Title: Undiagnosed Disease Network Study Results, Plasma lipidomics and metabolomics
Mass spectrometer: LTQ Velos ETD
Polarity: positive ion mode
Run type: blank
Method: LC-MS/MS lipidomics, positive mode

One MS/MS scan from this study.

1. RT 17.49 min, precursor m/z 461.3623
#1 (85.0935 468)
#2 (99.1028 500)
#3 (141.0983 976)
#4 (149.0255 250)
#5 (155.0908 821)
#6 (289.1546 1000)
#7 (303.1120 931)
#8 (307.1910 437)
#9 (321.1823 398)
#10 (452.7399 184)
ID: Ion formula C29H49O4+; adduct and structure open. A better scan would help confirm this. Some main peaks are unassigned, so the spectrum may be mixed.
